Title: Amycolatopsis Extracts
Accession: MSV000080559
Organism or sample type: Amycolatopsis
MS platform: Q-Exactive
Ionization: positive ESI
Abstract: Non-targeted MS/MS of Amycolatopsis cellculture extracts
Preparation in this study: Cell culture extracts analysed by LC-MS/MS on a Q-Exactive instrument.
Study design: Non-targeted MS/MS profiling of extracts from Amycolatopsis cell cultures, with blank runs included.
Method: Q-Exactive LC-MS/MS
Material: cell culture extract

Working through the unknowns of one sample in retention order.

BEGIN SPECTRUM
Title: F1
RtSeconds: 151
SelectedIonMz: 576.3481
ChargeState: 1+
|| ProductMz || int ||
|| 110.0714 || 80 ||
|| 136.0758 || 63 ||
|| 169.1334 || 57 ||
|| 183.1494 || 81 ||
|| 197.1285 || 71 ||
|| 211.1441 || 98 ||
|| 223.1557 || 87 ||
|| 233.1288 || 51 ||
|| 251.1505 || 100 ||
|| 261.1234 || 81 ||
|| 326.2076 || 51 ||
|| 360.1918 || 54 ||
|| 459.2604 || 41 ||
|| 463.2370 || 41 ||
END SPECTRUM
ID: Likely formula C28H45N7O6 ([M+H]+, ion C28H46N7O6+). A better scan would help confirm this.
Candidates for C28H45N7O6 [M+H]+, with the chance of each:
  CC(C)CC(NC(=O)C1CCCN1C(=O)C(CC(C)C)NC(=O)C(N)Cc1cnc[nH]1)C(=O)N1CCCC1C(=O)O, p=0.30
  CC(C)CC(N)C(=O)NC(Cc1cnc[nH]1)C(=O)N1CCCC1C(=O)NC(CC(C)C)C(=O)N1CCCC1C(=O)O (in silico), p=0.04
  something else, p=0.66

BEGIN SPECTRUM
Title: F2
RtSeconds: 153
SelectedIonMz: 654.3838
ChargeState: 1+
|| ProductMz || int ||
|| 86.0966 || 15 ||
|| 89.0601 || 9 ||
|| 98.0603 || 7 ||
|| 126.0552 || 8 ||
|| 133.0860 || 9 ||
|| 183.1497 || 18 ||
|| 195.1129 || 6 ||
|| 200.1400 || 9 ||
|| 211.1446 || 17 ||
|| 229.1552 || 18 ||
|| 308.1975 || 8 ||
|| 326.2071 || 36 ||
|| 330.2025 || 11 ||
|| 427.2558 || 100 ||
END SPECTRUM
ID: Fragments: 427.2558 C20H35N4O6+, 326.2071 C16H28N3O4+. Tentatively CCC(C)C(NC(=O)C(N)CC(N)=O)C(=O)N1CCCC1C(=O)N1CCCC1C(=O)NC(CC(C)C)C(=O)NC(C(=O)O)C(C)O or a related isomer (C30H51N7O9, [M+H]+).
Candidates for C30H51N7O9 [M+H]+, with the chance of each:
  CCC(C)C(NC(=O)C(N)CC(N)=O)C(=O)N1CCCC1C(=O)N1CCCC1C(=O)NC(CC(C)C)C(=O)NC(C(=O)O)C(C)O, p=0.17
  CC(C)CC(NC(=O)C1CCCN1C(=O)C1CCCN1C(=O)C(CC(C)C)NC(=O)C(N)CC(N)=O)C(=O)NC(C(=O)O)C(C)O, p=0.06
  something else, p=0.77

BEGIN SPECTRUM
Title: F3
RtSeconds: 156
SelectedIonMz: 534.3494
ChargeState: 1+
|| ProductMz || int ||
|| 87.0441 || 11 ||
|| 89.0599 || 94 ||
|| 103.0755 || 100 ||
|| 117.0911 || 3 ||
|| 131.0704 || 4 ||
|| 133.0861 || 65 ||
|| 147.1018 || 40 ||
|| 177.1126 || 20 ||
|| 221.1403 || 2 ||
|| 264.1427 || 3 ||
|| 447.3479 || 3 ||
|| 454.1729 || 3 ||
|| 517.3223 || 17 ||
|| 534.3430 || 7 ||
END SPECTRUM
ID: Losses from the precursor: NH3 to 517.3223. Peaks explained: 147.1018 C7H15O3+, 133.0861 C6H13O3+, 103.0755 C5H11O2+, 89.0599 C4H9O2+. Likely COCCOCCOCCOCCOCCOCCOCCOCCOCCOCCOCCO (C23H48O12, [M+NH4]+).
Candidates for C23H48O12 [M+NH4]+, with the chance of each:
  COCCOCCOCCOCCOCCOCCOCCOCCOCCOCCOCCO, p=0.77
  something else, p=0.23

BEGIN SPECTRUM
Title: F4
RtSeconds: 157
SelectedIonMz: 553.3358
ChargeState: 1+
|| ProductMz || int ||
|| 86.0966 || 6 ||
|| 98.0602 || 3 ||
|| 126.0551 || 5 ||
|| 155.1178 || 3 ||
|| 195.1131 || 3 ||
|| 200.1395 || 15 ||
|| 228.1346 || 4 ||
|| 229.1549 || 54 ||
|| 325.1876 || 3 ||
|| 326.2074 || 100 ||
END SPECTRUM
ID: Tentatively CCC(C)C(NC(=O)C(N)CC(N)=O)C(=O)N1CCCC1C(=O)N1CCCC1C(=O)NC(CC(C)C)C(=O)O or a related isomer (C26H44N6O7, [M+H]+). Likely class: Polypeptides. A better scan would help confirm this.
Candidates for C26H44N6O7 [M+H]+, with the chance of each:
  CCC(C)C(NC(=O)C(N)CC(N)=O)C(=O)N1CCCC1C(=O)N1CCCC1C(=O)NC(CC(C)C)C(=O)O, p=0.30
  CCC(C)C(NC(=O)C1CCCN1C(=O)C1CCCN1C(=O)C(NC(=O)C(N)CC(N)=O)C(C)CC)C(=O)O (in silico), p=0.09
  something else, p=0.61

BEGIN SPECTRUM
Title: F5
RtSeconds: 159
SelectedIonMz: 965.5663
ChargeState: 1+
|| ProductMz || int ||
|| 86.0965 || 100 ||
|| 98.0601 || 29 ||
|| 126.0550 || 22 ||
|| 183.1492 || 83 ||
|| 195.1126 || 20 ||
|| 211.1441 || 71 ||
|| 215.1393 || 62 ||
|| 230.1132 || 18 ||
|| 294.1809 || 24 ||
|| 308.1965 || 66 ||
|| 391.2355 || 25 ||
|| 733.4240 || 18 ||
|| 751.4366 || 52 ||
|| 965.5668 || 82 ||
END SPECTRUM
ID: Fragments: 211.1441 C11H19N2O2+, 183.1492 C10H19N2O+, 86.0965 C5H12N+. Ion formula probably C45H77N10O13+.

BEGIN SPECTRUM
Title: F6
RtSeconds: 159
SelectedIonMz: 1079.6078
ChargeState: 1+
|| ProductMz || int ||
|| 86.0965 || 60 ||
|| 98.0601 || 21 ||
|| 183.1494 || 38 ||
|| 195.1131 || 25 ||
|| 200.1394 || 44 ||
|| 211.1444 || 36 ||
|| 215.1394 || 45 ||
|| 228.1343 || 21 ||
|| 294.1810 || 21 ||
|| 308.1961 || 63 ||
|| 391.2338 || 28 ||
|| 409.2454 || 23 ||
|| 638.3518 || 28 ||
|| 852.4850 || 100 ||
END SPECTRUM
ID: Fragments: 308.1961 C16H26N3O3+, 215.1394 C10H19N2O3+, 211.1444 C11H19N2O2+, 200.1394 C9H18N3O2+, 183.1494 C10H19N2O+, 86.0965 C5H12N+. Tentatively CCC(C)C(NC(=O)C(N)CC(N)=O)C(=O)N1CCCC1C(=O)N1CCCC1C(=O)NC(CC(C)C)C(=O)NC(C(=O)NC(CCC(N)=O)C(=O)NC(C(=O)N1CCCC1C(=O)NC(C(=O)O)C(C)C)C(C)O)C(C)O or a related isomer (C49H82N12O15, [M+H]+).
Candidates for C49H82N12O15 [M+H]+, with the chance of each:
  CCC(C)C(NC(=O)C(N)CC(N)=O)C(=O)N1CCCC1C(=O)N1CCCC1C(=O)NC(CC(C)C)C(=O)NC(C(=O)NC(CCC(N)=O)C(=O)NC(C(=O)N1CCCC1C(=O)NC(C(=O)O)C(C)C)C(C)O)C(C)O, p=0.29
  something else, p=0.71

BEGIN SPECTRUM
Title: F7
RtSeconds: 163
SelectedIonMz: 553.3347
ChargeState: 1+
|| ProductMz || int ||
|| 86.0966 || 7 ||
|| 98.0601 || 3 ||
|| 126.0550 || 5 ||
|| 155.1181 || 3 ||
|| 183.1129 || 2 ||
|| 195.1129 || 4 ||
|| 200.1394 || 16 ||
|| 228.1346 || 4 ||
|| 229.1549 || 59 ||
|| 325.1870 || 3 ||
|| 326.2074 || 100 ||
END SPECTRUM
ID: Fragments: 326.2074 C16H28N3O4+, 229.1549 C11H21N2O3+, 200.1394 C9H18N3O2+. Tentatively CCC(C)C(NC(=O)C(N)CC(N)=O)C(=O)N1CCCC1C(=O)N1CCCC1C(=O)NC(CC(C)C)C(=O)O or a related isomer (C26H44N6O7, [M+H]+).
Candidates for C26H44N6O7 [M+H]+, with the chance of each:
  CCC(C)C(NC(=O)C(N)CC(N)=O)C(=O)N1CCCC1C(=O)N1CCCC1C(=O)NC(CC(C)C)C(=O)O, p=0.30
  CCC(C)C(NC(=O)C1CCCN1C(=O)C1CCCN1C(=O)C(NC(=O)C(N)CC(N)=O)C(C)CC)C(=O)O (in silico), p=0.10
  something else, p=0.60

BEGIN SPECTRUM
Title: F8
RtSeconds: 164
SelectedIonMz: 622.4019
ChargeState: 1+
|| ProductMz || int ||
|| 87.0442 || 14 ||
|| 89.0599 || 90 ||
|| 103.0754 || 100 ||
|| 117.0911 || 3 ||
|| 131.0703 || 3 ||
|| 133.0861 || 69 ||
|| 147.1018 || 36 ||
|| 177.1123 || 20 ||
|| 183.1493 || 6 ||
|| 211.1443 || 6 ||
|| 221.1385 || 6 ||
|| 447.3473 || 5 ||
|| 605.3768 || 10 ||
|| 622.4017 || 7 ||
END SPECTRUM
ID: Assigned ions: 147.1018 C7H15O3+, 133.0861 C6H13O3+, 103.0754 C5H11O2+, 89.0599 C4H9O2+. Tentatively COCCOCCOCCOCCOCCOCCOCCOCCOCCOCCOCCOCCOCCO (C27H56O14, [M+NH4]+).
Candidates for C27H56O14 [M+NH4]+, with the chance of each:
  COCCOCCOCCOCCOCCOCCOCCOCCOCCOCCOCCOCCOCCO, p=0.64
  something else, p=0.36

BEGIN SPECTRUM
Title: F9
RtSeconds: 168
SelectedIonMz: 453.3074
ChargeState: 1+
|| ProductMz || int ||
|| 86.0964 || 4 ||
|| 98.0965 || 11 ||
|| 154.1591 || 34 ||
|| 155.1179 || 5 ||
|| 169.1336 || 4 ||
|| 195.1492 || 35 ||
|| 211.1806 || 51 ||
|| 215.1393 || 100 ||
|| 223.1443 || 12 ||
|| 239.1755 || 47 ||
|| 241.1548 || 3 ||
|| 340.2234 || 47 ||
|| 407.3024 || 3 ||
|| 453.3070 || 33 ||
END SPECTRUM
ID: Main product ions: 340.2234 C17H30N3O4+, 215.1393 C10H19N2O3+, 211.1806 C12H23N2O+. Likely formula C23H40N4O5 ([M+H]+, ion C23H41N4O5+).

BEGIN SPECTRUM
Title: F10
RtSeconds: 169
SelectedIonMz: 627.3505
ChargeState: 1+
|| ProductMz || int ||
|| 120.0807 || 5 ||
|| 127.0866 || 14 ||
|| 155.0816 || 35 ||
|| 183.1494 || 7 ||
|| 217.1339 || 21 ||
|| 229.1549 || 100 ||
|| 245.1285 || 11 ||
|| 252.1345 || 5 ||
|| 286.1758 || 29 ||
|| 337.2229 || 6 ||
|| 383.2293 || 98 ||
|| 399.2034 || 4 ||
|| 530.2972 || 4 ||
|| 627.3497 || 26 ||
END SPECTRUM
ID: Fragments: 383.2293 C18H31N4O5+, 229.1549 C11H21N2O3+. Likely Isoleucine, L-prolyl-phenylalanyl-prolylglycyl-prolyl-, CCC(C)C(NC(=O)C1CCCN1C(=O)CNC(=O)C1CCCN1C(=O)C(Cc1ccccc1)NC(=O)C1CCCN1)C(=O)O or a close isomer (C32H46N6O7, [M+H]+).
Candidates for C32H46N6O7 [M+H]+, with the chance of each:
  Isoleucine, L-prolyl-phenylalanyl-prolylglycyl-prolyl-, CCC(C)C(NC(=O)C1CCCN1C(=O)CNC(=O)C1CCCN1C(=O)C(Cc1ccccc1)NC(=O)C1CCCN1)C(=O)O, p=0.72
  CC(C)CC(NC(=O)C1CCCN1C(=O)CNC(=O)C1CCCN1C(=O)C(Cc1ccccc1)NC(=O)C1CCCN1)C(=O)O (in silico), p=0.03
  something else, p=0.25

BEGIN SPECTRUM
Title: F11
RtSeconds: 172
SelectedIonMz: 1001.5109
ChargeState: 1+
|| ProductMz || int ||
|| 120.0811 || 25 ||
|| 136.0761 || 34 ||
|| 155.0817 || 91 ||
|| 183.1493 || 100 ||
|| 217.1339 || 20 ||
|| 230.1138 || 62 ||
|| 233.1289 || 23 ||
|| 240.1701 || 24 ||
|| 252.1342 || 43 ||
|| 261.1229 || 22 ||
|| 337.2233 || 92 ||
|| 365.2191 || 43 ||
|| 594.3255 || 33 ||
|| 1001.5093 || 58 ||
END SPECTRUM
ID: Main product ions: 183.1493 C10H19N2O+, 155.0817 C7H11N2O2+. Tentatively CCC(C)C(NC(=O)C1CCCN1C(=O)CNC(=O)C1CCCN1C(=O)C(Cc1ccccc1)NC(=O)C1CCCN1C(=O)C(N)Cc1ccc(O)cc1)C(=O)N1CCCC1C(=O)NC(CC(N)=O)C(=O)O or a related isomer (C50H68N10O12, [M+H]+).
Candidates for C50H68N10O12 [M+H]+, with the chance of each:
  CCC(C)C(NC(=O)C1CCCN1C(=O)CNC(=O)C1CCCN1C(=O)C(Cc1ccccc1)NC(=O)C1CCCN1C(=O)C(N)Cc1ccc(O)cc1)C(=O)N1CCCC1C(=O)NC(CC(N)=O)C(=O)O, p=0.39
  something else, p=0.61

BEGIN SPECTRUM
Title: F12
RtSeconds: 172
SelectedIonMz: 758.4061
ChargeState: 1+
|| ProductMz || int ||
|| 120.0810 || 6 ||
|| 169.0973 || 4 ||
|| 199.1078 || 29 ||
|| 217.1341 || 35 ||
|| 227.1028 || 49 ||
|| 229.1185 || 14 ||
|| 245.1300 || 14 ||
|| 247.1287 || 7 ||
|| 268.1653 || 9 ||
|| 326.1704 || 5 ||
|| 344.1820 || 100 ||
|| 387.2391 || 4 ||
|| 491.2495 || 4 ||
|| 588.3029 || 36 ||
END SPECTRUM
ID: Fragments: 588.3029 C29H42N5O8+, 227.1028 C10H15N2O4+, 217.1341 C13H17N2O+, 199.1078 C9H15N2O3+. Likely formula C37H55N7O10 ([M+H]+, ion C37H56N7O10+).
Candidates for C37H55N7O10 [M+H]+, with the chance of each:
  CC(NC(=O)C(N)C(C)C)C(=O)N1CCCC1C(=O)NC(Cc1ccccc1)C(=O)N1CCCC1C(=O)NC(CCC(=O)O)C(=O)NC(C(=O)O)C(C)C (in silico), p=0.22
  something else, p=0.78

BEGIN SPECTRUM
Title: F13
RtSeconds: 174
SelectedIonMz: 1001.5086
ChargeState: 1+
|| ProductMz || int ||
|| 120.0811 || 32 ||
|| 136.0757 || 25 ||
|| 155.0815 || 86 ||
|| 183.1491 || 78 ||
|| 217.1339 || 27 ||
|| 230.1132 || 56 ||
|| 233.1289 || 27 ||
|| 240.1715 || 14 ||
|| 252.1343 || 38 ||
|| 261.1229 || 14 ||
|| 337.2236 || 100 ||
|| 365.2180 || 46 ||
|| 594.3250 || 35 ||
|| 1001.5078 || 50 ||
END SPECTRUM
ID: Fragments: 252.1343 C12H18N3O3+, 230.1132 C9H16N3O4+, 183.1491 C10H19N2O+, 155.0815 C7H11N2O2+. Tentatively CCC(C)C(NC(=O)C1CCCN1C(=O)CNC(=O)C1CCCN1C(=O)C(Cc1ccccc1)NC(=O)C1CCCN1C(=O)C(N)Cc1ccc(O)cc1)C(=O)N1CCCC1C(=O)NC(CC(N)=O)C(=O)O or a related isomer (C50H68N10O12, [M+H]+).
Candidates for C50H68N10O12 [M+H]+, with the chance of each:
  CCC(C)C(NC(=O)C1CCCN1C(=O)CNC(=O)C1CCCN1C(=O)C(Cc1ccccc1)NC(=O)C1CCCN1C(=O)C(N)Cc1ccc(O)cc1)C(=O)N1CCCC1C(=O)NC(CC(N)=O)C(=O)O, p=0.39
  something else, p=0.61

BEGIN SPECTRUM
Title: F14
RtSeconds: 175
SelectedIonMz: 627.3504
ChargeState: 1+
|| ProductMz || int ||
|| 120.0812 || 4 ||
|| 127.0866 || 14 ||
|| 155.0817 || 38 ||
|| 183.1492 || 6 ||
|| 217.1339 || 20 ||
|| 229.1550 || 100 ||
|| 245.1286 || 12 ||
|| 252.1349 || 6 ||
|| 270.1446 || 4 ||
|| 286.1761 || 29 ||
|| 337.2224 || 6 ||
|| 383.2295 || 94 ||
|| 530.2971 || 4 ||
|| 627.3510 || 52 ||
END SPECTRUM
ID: Fragment formulas: 383.2295 C18H31N4O5+, 229.1550 C11H21N2O3+, 155.0817 C7H11N2O2+. Likely Isoleucine, L-prolyl-phenylalanyl-prolylglycyl-prolyl-, CCC(C)C(NC(=O)C1CCCN1C(=O)CNC(=O)C1CCCN1C(=O)C(Cc1ccccc1)NC(=O)C1CCCN1)C(=O)O or a close isomer (C32H46N6O7, [M+H]+). Likely class: Polypeptides.
Candidates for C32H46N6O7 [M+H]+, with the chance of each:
  Isoleucine, L-prolyl-phenylalanyl-prolylglycyl-prolyl-, CCC(C)C(NC(=O)C1CCCN1C(=O)CNC(=O)C1CCCN1C(=O)C(Cc1ccccc1)NC(=O)C1CCCN1)C(=O)O, p=0.72
  CC(C)CC(NC(=O)C1CCCN1C(=O)CNC(=O)C1CCCN1C(=O)C(Cc1ccccc1)NC(=O)C1CCCN1)C(=O)O (in silico), p=0.03
  something else, p=0.25

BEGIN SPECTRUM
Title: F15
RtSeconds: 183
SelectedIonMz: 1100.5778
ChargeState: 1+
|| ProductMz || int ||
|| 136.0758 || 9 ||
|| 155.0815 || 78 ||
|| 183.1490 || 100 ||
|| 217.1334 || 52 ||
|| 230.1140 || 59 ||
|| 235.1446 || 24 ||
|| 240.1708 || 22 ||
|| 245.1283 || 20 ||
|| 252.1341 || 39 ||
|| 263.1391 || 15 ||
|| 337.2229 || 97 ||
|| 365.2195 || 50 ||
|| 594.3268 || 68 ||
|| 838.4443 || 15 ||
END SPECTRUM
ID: Assigned ions: 252.1341 C12H18N3O3+, 217.1334 C13H17N2O+, 183.1490 C10H19N2O+, 155.0815 C7H11N2O2+. Tentatively CCC(C)C(NC(=O)C1CCCN1C(=O)CNC(=O)C1CCCN1C(=O)C(Cc1ccccc1)NC(=O)C1CCCN1C(=O)C(Cc1ccc(O)cc1)NC(=O)C(N)C(C)C)C(=O)N1CCCC1C(=O)NC(CC(N)=O)C(=O)O or a related isomer (C55H77N11O13, [M+H]+). Likely class: Carboxylic acids and derivatives.
Candidates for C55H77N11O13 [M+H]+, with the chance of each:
  CCC(C)C(NC(=O)C1CCCN1C(=O)CNC(=O)C1CCCN1C(=O)C(Cc1ccccc1)NC(=O)C1CCCN1C(=O)C(Cc1ccc(O)cc1)NC(=O)C(N)C(C)C)C(=O)N1CCCC1C(=O)NC(CC(N)=O)C(=O)O, p=0.20
  something else, p=0.80

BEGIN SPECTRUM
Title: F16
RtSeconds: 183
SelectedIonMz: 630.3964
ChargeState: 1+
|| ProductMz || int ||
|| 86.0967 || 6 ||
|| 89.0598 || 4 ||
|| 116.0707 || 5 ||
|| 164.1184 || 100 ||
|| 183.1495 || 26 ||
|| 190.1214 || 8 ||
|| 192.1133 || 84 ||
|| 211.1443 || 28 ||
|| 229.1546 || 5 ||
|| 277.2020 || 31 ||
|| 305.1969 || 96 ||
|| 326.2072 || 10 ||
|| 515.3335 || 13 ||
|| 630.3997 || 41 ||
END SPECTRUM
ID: Assigned ions: 192.1133 C10H14N3O+, 164.1184 C9H14N3+. Ion formula probably C32H52N7O6+.

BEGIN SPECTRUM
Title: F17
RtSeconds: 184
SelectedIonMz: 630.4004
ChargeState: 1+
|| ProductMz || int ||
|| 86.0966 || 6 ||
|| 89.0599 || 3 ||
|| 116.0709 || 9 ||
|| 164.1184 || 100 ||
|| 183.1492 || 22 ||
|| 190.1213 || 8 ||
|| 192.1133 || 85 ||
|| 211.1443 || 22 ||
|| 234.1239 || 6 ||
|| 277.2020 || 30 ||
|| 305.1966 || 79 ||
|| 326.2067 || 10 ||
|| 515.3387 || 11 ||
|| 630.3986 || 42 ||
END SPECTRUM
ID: Fragments: 211.1443 C11H19N2O2+, 192.1133 C10H14N3O+, 183.1492 C10H19N2O+, 164.1184 C9H14N3+. Ion formula probably C32H52N7O6+.

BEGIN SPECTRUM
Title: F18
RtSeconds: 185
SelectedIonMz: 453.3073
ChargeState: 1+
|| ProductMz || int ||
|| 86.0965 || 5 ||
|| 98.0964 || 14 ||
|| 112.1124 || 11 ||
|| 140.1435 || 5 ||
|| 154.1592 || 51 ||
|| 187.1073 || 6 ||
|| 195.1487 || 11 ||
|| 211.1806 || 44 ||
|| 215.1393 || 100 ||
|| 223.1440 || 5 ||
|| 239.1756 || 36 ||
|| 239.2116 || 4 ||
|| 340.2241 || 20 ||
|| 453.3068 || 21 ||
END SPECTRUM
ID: Fragment formulas: 215.1393 C10H19N2O3+, 154.1592 C10H20N+. Likely formula C23H40N4O5 ([M+H]+, ion C23H41N4O5+).

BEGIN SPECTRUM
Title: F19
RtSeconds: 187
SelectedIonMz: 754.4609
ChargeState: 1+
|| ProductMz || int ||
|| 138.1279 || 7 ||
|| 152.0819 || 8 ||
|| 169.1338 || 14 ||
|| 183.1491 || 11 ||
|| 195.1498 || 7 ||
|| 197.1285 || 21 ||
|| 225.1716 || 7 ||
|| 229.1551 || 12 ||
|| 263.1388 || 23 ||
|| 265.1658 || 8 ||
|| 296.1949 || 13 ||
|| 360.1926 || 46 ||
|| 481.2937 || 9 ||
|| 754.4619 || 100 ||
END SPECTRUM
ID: Fragments with one fitting formula: 169.1338 C9H17N2O+, 152.0819 C7H10N3O+, 138.1279 C9H16N+.

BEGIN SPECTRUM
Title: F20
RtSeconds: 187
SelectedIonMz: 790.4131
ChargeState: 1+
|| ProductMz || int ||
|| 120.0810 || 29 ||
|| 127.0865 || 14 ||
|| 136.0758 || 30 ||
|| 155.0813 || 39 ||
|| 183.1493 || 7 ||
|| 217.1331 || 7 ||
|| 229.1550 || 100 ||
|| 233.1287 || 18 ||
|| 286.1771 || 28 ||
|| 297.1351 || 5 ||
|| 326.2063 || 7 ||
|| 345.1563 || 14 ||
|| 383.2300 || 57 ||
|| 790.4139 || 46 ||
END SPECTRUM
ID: Fragment formulas: 383.2300 C18H31N4O5+, 229.1550 C11H21N2O3+, 155.0813 C7H11N2O2+. Likely CCC(C)C(NC(=O)C1CCCN1C(=O)CNC(=O)C1CCCN1C(=O)C(Cc1ccccc1)NC(=O)C1CCCN1C(=O)C(N)Cc1ccc(O)cc1)C(=O)O or a close isomer (C41H55N7O9, [M+H]+).
Candidates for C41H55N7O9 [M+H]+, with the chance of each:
  CCC(C)C(NC(=O)C1CCCN1C(=O)CNC(=O)C1CCCN1C(=O)C(Cc1ccccc1)NC(=O)C1CCCN1C(=O)C(N)Cc1ccc(O)cc1)C(=O)O, p=0.75
  something else, p=0.25

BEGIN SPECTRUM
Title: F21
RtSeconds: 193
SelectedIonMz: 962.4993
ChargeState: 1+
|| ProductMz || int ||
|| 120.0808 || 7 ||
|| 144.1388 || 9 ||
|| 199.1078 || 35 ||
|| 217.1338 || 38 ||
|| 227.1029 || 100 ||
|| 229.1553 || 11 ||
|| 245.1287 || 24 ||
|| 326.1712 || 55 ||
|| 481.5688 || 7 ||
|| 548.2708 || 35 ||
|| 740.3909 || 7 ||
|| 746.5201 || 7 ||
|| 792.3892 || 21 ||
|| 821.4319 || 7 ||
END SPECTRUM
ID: Fragments: 245.1287 C14H17N2O2+, 227.1029 C10H15N2O4+, 217.1338 C13H17N2O+, 199.1078 C9H15N2O3+. Likely formula C48H67N9O12 ([M+H]+, ion C48H68N9O12+).
Candidates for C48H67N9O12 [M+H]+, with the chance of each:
  CC(NC(=O)C(N)C(C)C)C(=O)N1CCCC1C(=O)NC(Cc1ccccc1)C(=O)N1CCCC1C(=O)NC(CCC(=O)O)C(=O)NC(C(=O)NC(Cc1ccccc1)C(=O)NCC(=O)O)C(C)C (in silico), p=0.11
  something else, p=0.89

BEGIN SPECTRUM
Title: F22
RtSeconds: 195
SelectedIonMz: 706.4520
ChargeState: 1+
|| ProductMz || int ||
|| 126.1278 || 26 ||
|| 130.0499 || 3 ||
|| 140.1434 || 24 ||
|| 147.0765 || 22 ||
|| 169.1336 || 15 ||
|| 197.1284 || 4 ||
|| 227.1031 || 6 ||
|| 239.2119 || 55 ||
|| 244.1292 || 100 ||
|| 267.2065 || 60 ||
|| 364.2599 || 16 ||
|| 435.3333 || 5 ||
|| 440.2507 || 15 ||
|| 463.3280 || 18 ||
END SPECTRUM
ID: Fragments with one fitting formula: 147.0765 C5H11N2O3+, 140.1434 C9H18N+, 126.1278 C8H16N+.

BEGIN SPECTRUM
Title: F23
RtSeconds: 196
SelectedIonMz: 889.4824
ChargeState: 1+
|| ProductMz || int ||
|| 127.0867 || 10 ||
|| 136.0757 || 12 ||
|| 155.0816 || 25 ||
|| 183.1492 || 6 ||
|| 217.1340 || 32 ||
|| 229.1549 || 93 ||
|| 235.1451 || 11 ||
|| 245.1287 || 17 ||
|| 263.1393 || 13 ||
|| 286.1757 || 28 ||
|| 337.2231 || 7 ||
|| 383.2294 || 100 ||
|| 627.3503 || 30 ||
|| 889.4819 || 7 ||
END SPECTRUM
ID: Assigned ions: 286.1757 C13H24N3O4+, 229.1549 C11H21N2O3+, 217.1340 C13H17N2O+. Tentatively CCC(C)C(NC(=O)C1CCCN1C(=O)CNC(=O)C1CCCN1C(=O)C(Cc1ccccc1)NC(=O)C1CCCN1C(=O)C(Cc1ccc(O)cc1)NC(=O)C(N)C(C)C)C(=O)O or a related isomer (C46H64N8O10, [M+H]+). Likely class: Carboxylic acids and derivatives.
Candidates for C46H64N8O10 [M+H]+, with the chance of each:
  CCC(C)C(NC(=O)C1CCCN1C(=O)CNC(=O)C1CCCN1C(=O)C(Cc1ccccc1)NC(=O)C1CCCN1C(=O)C(Cc1ccc(O)cc1)NC(=O)C(N)C(C)C)C(=O)O, p=0.37
  CCC(C)C(NC(=O)C1CCCN1C(=O)CNC(=O)C1CCCN1C(=O)C(Cc1ccccc1)NC(=O)C1CCCN1C(=O)C(NC(=O)C(N)Cc1ccc(O)cc1)C(C)C)C(=O)O (in silico), p=0.03
  something else, p=0.60

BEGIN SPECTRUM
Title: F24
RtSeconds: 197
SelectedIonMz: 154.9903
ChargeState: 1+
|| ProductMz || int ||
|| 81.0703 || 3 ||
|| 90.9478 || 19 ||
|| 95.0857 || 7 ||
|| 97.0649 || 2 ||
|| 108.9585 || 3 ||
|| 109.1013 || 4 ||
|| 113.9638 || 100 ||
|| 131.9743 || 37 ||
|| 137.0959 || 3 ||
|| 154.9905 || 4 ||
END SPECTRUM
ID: Likely iron adduct ion: FeC4H7N2O+.

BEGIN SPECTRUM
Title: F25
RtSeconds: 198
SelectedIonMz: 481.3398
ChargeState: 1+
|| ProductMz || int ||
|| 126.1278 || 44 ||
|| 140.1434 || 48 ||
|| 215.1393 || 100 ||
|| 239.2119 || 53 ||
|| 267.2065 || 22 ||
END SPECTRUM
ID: Fragments with one fitting formula: 140.1434 C9H18N+, 126.1278 C8H16N+.

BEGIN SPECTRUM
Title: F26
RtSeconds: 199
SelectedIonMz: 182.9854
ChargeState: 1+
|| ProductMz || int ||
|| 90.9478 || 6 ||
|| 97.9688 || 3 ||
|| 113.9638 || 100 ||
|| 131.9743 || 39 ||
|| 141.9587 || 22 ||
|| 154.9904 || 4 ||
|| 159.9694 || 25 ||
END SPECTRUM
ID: Likely inorganic or metal-containing ion.

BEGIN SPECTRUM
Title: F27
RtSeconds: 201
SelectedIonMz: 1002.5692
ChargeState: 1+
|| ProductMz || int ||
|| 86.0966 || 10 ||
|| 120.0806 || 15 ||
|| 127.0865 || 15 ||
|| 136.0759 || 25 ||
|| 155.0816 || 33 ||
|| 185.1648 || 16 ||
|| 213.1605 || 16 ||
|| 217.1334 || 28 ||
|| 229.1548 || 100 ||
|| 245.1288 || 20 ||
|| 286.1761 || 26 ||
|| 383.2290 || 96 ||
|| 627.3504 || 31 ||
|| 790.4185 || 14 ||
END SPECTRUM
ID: Main product ions: 286.1761 C13H24N3O4+, 229.1548 C11H21N2O3+, 217.1334 C13H17N2O+, 155.0816 C7H11N2O2+. Ion formula probably C52H76N9O11+.

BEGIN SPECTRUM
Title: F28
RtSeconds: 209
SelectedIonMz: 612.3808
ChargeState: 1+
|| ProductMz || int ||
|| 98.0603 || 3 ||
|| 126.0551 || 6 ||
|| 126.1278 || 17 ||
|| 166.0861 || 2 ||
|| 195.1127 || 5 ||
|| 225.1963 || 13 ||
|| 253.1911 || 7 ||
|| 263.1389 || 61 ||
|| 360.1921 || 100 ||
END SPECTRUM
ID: Fragments with one fitting formula: 126.1278 C8H16N+, 126.0551 C6H8NO2+.

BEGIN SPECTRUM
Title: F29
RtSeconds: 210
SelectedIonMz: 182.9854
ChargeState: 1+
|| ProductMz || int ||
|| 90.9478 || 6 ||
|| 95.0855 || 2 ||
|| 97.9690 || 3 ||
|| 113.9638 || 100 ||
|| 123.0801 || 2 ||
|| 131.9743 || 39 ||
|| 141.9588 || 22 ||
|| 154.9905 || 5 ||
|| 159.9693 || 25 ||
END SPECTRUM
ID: Likely inorganic or metal-containing ion.
